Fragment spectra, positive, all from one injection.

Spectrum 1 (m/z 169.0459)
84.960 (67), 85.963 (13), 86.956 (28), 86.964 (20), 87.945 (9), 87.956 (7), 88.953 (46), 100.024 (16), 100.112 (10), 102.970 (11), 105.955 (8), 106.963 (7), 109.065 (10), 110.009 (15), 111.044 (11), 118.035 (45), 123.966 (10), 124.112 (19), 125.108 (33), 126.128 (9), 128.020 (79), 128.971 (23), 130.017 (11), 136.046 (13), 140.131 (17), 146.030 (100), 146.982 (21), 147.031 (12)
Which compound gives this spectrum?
Formula: undetermined. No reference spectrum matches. tR 522 s.

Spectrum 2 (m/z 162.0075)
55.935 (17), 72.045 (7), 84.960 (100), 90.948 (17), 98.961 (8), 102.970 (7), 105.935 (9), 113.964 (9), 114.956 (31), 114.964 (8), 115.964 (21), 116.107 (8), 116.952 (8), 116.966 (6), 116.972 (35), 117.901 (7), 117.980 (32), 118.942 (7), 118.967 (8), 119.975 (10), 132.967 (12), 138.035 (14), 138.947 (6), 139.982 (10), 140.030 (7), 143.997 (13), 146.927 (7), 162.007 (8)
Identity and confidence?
Reads as inorganic or metal-containing ion. tR 524 s.

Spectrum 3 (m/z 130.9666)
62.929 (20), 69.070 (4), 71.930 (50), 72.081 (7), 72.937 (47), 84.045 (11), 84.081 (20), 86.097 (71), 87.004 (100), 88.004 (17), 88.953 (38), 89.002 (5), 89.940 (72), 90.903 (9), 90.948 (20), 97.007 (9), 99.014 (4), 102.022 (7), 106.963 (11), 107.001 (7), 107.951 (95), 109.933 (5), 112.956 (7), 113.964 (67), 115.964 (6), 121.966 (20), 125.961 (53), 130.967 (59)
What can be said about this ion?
Probably not a sample metabolite as such: iron adduct ion, FeC2H5NO2+. tR 526 s.

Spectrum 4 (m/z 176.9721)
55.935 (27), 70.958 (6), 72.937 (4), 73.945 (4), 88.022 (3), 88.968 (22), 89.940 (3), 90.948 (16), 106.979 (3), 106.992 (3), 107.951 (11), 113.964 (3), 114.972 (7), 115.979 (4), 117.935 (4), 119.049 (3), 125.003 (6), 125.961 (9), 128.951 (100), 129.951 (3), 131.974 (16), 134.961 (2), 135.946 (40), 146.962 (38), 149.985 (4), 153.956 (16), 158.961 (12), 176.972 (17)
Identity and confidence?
Reads as inorganic or metal-containing ion. tR 529 s.

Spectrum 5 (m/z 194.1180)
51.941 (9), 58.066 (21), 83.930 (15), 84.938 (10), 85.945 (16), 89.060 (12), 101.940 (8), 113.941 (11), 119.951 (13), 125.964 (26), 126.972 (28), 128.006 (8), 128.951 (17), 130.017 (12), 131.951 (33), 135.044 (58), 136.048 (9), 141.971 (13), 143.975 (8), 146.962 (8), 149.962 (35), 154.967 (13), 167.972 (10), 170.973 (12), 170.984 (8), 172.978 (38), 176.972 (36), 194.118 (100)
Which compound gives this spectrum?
Best ion formula, uncertain: C11H16NO2+. A better scan would help confirm this. Much of the strong signal is not assigned to this ion. tR 533 s.

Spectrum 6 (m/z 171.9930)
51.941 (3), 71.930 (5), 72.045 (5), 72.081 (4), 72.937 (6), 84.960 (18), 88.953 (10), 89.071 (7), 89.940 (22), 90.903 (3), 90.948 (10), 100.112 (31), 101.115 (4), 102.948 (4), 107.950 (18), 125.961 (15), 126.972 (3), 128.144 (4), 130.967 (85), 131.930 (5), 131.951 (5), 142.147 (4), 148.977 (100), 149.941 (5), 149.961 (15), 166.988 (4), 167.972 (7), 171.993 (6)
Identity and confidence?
Reads as inorganic or metal-containing ion. tR 537 s.

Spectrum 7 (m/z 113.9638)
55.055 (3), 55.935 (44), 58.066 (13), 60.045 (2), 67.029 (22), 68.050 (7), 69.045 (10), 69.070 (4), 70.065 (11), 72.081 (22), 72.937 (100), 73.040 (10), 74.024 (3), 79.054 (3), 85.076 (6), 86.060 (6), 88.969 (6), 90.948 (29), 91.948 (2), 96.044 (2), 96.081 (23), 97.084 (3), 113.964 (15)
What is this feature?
Probably not a sample metabolite as such: iron adduct ion, FeC2H4NO+. tR 538 s.

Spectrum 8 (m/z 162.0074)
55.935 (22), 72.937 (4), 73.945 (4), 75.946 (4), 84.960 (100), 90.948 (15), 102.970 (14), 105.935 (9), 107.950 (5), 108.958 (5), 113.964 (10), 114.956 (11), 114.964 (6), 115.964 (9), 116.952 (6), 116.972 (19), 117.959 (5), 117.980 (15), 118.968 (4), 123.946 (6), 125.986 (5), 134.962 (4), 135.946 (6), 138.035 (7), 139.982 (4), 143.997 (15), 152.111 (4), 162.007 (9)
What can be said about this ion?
Reads as inorganic or metal-containing ion. tR 545 s.

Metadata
Source: Homo sapiens
Instrument: Q Exactive
Study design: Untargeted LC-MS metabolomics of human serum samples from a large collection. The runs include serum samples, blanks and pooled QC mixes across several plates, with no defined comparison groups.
This injection: material: serum
Study: U19 T1000 Serum Untargeted Metabolomics
